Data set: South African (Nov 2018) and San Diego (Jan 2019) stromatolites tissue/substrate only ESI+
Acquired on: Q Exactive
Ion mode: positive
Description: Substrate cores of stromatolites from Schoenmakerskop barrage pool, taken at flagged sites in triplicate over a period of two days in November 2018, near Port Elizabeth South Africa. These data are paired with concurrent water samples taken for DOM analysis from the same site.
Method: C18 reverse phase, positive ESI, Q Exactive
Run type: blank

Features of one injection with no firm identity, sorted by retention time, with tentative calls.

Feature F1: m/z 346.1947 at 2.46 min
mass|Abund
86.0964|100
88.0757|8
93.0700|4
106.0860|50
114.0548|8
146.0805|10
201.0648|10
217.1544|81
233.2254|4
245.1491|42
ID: Small ions: 146.0805 C6H12NO3+, 114.0548 C5H8NO2+, 106.0860 C4H12NO2+, 88.0757 C4H10NO+, 86.0964 C5H12N+. Commonly read as 86.0964 (leucine or isoleucine immonium), though other structures fit.

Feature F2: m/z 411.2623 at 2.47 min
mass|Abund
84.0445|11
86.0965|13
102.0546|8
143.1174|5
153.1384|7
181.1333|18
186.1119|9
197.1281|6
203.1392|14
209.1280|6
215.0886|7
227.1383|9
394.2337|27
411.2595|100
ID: Small ions: 153.1384 C9H17N2+, 102.0546 C4H8NO2+, 86.0965 C5H12N+, 84.0445 C4H6NO+. Commonly read as 86.0965 (leucine or isoleucine immonium), 84.0445 (glutamate or glutamine fragment), though other structures fit. Formula candidates: C23H36N2NaO3+ (score 0.23, explains 82%).

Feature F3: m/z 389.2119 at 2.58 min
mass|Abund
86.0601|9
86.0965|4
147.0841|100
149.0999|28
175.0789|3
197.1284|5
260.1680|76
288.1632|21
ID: Mass differences fit C5H7NO3 to 260.1680. Small ions: 86.0601 C4H8NO+.

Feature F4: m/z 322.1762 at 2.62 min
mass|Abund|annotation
84.0444|4|
102.0548|39|C4H8NO2+
120.0807|18|C8H10N+
146.0588|6|
148.0755|16|C9H10NO+
162.0912|5|C10H12NO+
176.0702|4|C10H10NO2+
197.1281|100|C10H17N2O2+
249.1230|4|C13H17N2O3+ loss of C3H7NO
277.1161|6|
322.1747|7|C16H24N3O4+ (precursor)
ID: C16H24N3O4+; most likely C16H23N3O4 as [M+H]+. No structure assigned.

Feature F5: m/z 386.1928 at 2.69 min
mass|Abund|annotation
86.0601|14|C4H8NO+
86.0965|5|C5H12N+
89.0597|8|C4H9O2+
131.0812|10|C5H11N2O2+
133.0855|3|
144.0654|100|C6H10NO3+
146.0810|33|C6H12NO3+
172.0387|8|C10H6NO2+
197.1283|5|C10H17N2O2+
215.1387|11|C10H19N2O3+
257.1494|79|C12H21N2O4+
285.1442|19|C13H21N2O5+
ID: C17H28N3O7+; most likely C17H27N3O7 as [M+H]+. No structure assigned. Likely class: Carboxylic acids and derivatives.

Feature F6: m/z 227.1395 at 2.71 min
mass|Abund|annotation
86.0601|12|C4H8NO+
86.0965|27|C5H12N+
98.0600|15|C5H8NO+
109.1011|5|C8H13+
114.0549|5|C5H8NO2+
116.0705|100|C5H10NO2+
153.1388|4|C9H17N2+ loss of C2H2O3
181.1333|5|C10H17N2O+ loss of CH2O2
199.1442|4|
227.1390|64|C11H19N2O3+ (precursor)
ID: C11H19N2O3+; most likely C11H18N2O3 as [M+H]+. No structure assigned. Likely class: Carboxylic acids and derivatives.

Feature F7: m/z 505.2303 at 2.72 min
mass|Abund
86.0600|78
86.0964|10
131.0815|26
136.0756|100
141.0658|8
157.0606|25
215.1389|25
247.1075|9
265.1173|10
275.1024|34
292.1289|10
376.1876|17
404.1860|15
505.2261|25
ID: Mass differences fit C5H7NO3 to 376.1876. Small ions: 157.0606 C6H9N2O3+, 141.0658 C6H9N2O2+, 136.0756 C8H10NO+, 131.0815 C5H11N2O2+, 86.0964 C5H12N+, 86.0600 C4H8NO+. Commonly read as 136.0756 (tyrosine immonium), though other structures fit.

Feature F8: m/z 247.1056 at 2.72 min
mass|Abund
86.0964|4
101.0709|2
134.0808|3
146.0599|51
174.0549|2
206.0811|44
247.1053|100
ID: Small ions: 86.0964 C5H12N+. Formula candidates: C11H16N2NaO3+ (score 0.10, explains 79%).

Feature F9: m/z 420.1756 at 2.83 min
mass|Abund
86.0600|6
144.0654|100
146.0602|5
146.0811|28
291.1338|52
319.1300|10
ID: Mass differences fit C5H7NO3 to 291.1338. Formula candidates: C16H32NNaO8P+ (score 0.69, explains 95%); C20H26N3O7+ (score 0.09, explains 95%). The first would be C16H32NO8P as [M+Na]+. If C16H32NNaO8P+: peaks explained: 319.1300 C14H24O6P+, 291.1338 C11H25NaO5P+, 146.0811 C6H12NO3+, 146.0602 C9H8NO+, 144.0654 C6H10NO3+, 86.0600 C4H8NO+.

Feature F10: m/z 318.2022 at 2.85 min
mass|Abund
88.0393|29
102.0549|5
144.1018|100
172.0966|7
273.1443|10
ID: Mass differences fit C2H7N to 273.1443. Formula candidates: C14H28N3O5+ (score 0.81, explains 96%). The first would be C14H27N3O5 as [M+H]+. If C14H28N3O5+: fragments: 273.1443 C12H21N2O5+, 172.0966 C8H14NO3+, 144.1018 C7H14NO2+, 102.0549 C4H8NO2+, 88.0393 C3H6NO2+.

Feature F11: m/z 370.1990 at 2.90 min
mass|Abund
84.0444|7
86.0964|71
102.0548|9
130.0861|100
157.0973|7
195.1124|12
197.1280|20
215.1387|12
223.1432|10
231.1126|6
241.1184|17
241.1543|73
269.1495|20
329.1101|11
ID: Small ions: 157.0973 C7H13N2O2+, 130.0861 C6H12NO2+, 102.0548 C4H8NO2+, 86.0964 C5H12N+, 84.0444 C4H6NO+. Commonly read as 86.0964 (leucine or isoleucine immonium), though other structures fit.

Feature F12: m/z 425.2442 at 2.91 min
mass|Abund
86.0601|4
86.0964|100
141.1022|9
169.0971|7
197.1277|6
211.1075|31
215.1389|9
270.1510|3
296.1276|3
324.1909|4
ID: Formula candidates: C25H33N2O4+ (score 0.54, explains 83%). The first would be C25H32N2O4 as [M+H]+. If C25H33N2O4+: fragments: 215.1389 C10H19N2O3+, 211.1075 C10H15N2O3+, 197.1277 C10H17N2O2+, 169.0971 C8H13N2O2+, 141.1022 C7H13N2O+, 86.0964 C5H12N+.

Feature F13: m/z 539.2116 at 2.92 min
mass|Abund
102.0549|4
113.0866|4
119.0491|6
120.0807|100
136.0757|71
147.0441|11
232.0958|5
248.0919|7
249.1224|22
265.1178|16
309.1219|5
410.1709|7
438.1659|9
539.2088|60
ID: Small ions: 136.0757 C8H10NO+, 120.0807 C8H10N+. Commonly read as 136.0757 (tyrosine immonium), 120.0807 (phenylalanine immonium), though other structures fit. Formula candidates: C25H32N4NaO8+ (score 0.09, explains 94%).

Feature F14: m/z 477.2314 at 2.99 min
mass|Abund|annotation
86.0964|2|C5H12N+
124.0369|1|C4H7NNaO2+
136.0730|1|C6H11NNaO+
154.0473|2|C5H9NNaO3+
178.0474|2|C7H9NNaO3+
237.1207|9|C10H18N2NaO3+
263.1001|15|C11H16N2NaO4+
348.1891|15|C16H27N3NaO4+
375.1630|1|C16H24N4NaO5+
376.1465|1|C16H23N3NaO6+
376.1849|12|
394.1586|1|C16H25N3NaO7+ loss of C5H9N
477.2315|100|C21H34N4NaO7+ (precursor)
ID: C21H34N4NaO7+; most likely C21H34N4O7 as [M+Na]+. No structure assigned.

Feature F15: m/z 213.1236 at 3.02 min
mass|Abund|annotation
83.0603|3|
84.0445|100|C4H6NO+
84.0808|4|C5H10N+
85.0396|3|
85.0648|16|C5H9O+
97.0647|4|
101.0709|38|C4H9N2O+
102.0550|5|C4H8NO2+
102.0912|7|C5H12NO+
112.0391|7|C5H6NO2+
129.0657|96|C5H9N2O2+ loss of C5H8O
153.1019|10|C8H13N2O+ loss of C2H4O2
185.1283|4|C9H17N2O2+ loss of CO
213.1243|19|C10H17N2O3+ (precursor)
ID: C10H17N2O3+; most likely C10H16N2O3 as [M+H]+. No structure assigned. Likely class: Carboxylic acids and derivatives.
Possible structures for C10H16N2O3 [M+H]+ (probability): N-[(3S)-2,6-dioxopiperidin-3-yl]pentanamide, CCCCC(=O)NC1CCC(=O)NC1=O: 0.07; N-(2,6-dioxopiperidin-3-yl)-3-methylbutanamide, CC(C)CC(=O)NC1CCC(=O)NC1=O: 0.07; something else: 0.86

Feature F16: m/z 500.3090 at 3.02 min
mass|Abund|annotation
86.0600|5|C4H8NO+
86.0964|100|C5H12N+
102.0548|8|C4H8NO2+
170.1171|3|
197.1282|6|C10H17N2O2+
198.1121|10|C10H16NO3+
207.1125|6|C11H15N2O2+
215.1389|38|C10H19N2O3+
225.1244|4|
225.1594|8|C12H21N2O2+
326.2070|14|C16H28N3O4+
354.2021|33|C17H28N3O5+
ID: Ion formula probably C23H42N5O7+.

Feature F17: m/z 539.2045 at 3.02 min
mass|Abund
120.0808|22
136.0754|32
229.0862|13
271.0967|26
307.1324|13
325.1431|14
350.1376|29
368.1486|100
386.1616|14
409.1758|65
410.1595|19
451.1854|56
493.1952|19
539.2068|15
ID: Small ions: 136.0754 C8H10NO+, 120.0808 C8H10N+. Commonly read as 136.0754 (tyrosine immonium), 120.0808 (phenylalanine immonium), though other structures fit. Formula candidates: C28H31N2O9+ (score 0.17, explains 94%).

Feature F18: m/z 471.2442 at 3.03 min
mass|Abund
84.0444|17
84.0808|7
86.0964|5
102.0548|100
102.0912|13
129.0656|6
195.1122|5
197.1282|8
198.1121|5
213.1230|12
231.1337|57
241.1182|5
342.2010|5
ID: Small ions: 129.0656 C5H9N2O2+, 102.0912 C5H12NO+, 102.0548 C4H8NO2+, 84.0808 C5H10N+, 84.0444 C4H6NO+. Commonly read as 84.0444 (glutamate or glutamine fragment), though other structures fit. Formula candidates: C21H35N4O8+ (score 0.11, explains 100%).

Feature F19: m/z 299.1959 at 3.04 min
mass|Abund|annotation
85.0648|6|C5H9O+
86.0601|100|C4H8NO+
131.0814|5|C5H11N2O2+
170.1174|46|C9H16NO2+
198.1123|60|C10H16NO3+
215.1388|13|C10H19N2O3+ loss of C5H8O
ID: C15H27N2O4+; most likely C15H26N2O4 as [M+H]+. No structure assigned. Likely class: Carboxylic acids and derivatives.

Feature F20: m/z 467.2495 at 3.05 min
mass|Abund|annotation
84.0445|7|C4H6NO+
86.0602|9|C4H8NO+
86.0964|45|C5H12N+
102.0549|5|C4H8NO2+
153.1387|16|C9H17N2+
181.1334|48|C10H17N2O+
195.1129|7|C10H15N2O2+
197.1281|9|C10H17N2O2+
209.1282|40|C11H17N2O2+
223.1076|5|C11H15N2O3+
227.1389|100|C11H19N2O3+
241.1183|4|
338.2071|75|C17H28N3O4+
467.2497|14|C22H35N4O7+ (precursor)
ID: Ion formula probably C22H35N4O7+.

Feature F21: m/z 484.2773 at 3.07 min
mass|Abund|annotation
86.0601|6|C4H8NO+
86.0964|28|C5H12N+
153.1383|12|C9H17N2+
181.1334|45|C10H17N2O+
195.1126|5|C10H15N2O2+
197.1284|10|C10H17N2O2+
209.1284|37|C11H17N2O2+
227.1388|78|C11H19N2O3+
241.1186|4|C11H17N2O4+
270.1449|4|C12H20N3O4+
338.1723|5|
338.2071|100|C17H28N3O4+
383.1924|12|C17H27N4O6+
467.2497|17|C22H35N4O7+ loss of NH3
ID: Ion formula probably C22H38N5O7+.

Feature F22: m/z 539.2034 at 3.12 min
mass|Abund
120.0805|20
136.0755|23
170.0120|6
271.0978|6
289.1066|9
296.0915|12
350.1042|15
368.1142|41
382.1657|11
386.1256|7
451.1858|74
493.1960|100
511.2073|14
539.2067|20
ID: Mass differences fit CO to 511.2073, CH2O2 to 493.1960. Small ions: 136.0755 C8H10NO+, 120.0805 C8H10N+. Commonly read as 136.0755 (tyrosine immonium), 120.0805 (phenylalanine immonium), though other structures fit.

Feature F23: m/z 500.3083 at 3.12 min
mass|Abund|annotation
86.0601|74|C4H8NO+
86.0965|100|C5H12N+
102.0913|7|C5H12NO+
129.0658|7|C5H9N2O2+
131.0814|33|C5H11N2O2+
157.0607|54|C6H9N2O3+
197.1279|11|C10H17N2O2+
215.1389|61|C10H19N2O3+
225.1232|44|C11H17N2O3+
241.1180|9|C11H17N2O4+
242.1499|18|C11H20N3O3+
326.2068|41|C16H28N3O4+
354.1646|20|C16H24N3O6+
354.2024|90|C17H28N3O5+
ID: Ion formula probably C23H42N5O7+.

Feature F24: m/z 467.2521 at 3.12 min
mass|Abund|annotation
86.0601|6|C4H8NO+
86.0964|43|C5H12N+
102.0549|10|C4H8NO2+
113.0707|26|C5H9N2O+
130.0655|5|C9H8N+
153.1386|12|C9H17N2+
181.1332|100|C10H17N2O+
197.1285|10|C10H17N2O2+
209.1284|42|C11H17N2O2+
225.1230|9|C11H17N2O3+
227.1388|35|C11H19N2O3+
338.1708|5|C16H24N3O5+
338.2065|31|C17H28N3O4+
467.2471|12|C22H35N4O7+ (precursor)
ID: Ion formula probably C22H35N4O7+.

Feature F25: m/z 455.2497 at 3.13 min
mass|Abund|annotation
85.0649|7|C5H9O+
86.0601|80|C4H8NO+
86.0964|100|C5H12N+
102.0913|7|C5H12NO+
129.0656|8|C5H9N2O2+
131.0814|35|C5H11N2O2+
157.0607|63|C6H9N2O3+
197.1282|10|C10H17N2O2+
215.1389|44|C10H19N2O3+
225.1232|38|C11H17N2O3+
241.1180|8|C11H17N2O4+
242.1500|11|C11H20N3O3+
326.2071|31|C16H28N3O4+
354.2027|33|C17H28N3O5+
ID: Ion formula probably C21H35N4O7+.

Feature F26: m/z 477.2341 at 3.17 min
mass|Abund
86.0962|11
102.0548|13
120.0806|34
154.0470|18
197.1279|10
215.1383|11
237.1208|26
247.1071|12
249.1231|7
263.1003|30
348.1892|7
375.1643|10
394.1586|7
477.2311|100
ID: Small ions: 120.0806 C8H10N+, 102.0548 C4H8NO2+, 86.0962 C5H12N+. Commonly read as 120.0806 (phenylalanine immonium), 86.0962 (leucine or isoleucine immonium), though other structures fit.

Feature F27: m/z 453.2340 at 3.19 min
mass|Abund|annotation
83.0603|4|C4H7N2+
84.0808|3|
85.0648|8|C5H9O+
86.0964|3|
101.0709|94|C4H9N2O+
102.0549|6|C4H8NO2+
127.0501|17|C5H7N2O2+
185.1281|8|C9H17N2O2+
195.1125|6|C10H15N2O2+
197.1279|6|C10H17N2O2+
213.1232|100|C10H17N2O3+
ID: Ion formula probably C21H33N4O7+. Another ion of the same compound would help confirm this.

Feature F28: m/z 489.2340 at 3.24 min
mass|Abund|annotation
86.0601|65|C4H8NO+
86.0964|11|C5H12N+
102.0912|7|C5H12NO+
120.0807|100|C8H10N+
129.0657|6|C5H9N2O2+
131.0814|23|C5H11N2O2+
146.0598|6|C9H8NO+
157.0607|29|C6H9N2O3+
215.1389|27|C10H19N2O3+
231.1126|11|C13H15N2O2+
259.1076|24|C14H15N2O3+
276.1342|9|C14H18N3O3+
360.1919|11|C19H26N3O4+
388.1871|14|C20H26N3O5+
ID: Ion formula probably C22H34N4NaO7+. Another ion of the same compound would help confirm this.

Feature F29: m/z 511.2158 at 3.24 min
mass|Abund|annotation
124.0732|2|C5H11NNaO+
154.0472|16|C5H9NNaO3+
237.1206|40|C10H18N2NaO3+
271.1052|7|C13H16N2NaO3+
297.0842|52|C14H14N2NaO4+
299.0984|2|
382.1735|2|C19H25N3NaO4+
409.1476|16|C19H22N4NaO5+
410.1309|2|
427.1592|2|
428.1421|15|C19H23N3NaO7+ loss of C5H9N
511.2152|100|C24H32N4NaO7+ (precursor)
ID: Ion formula probably C24H32N4NaO7+.
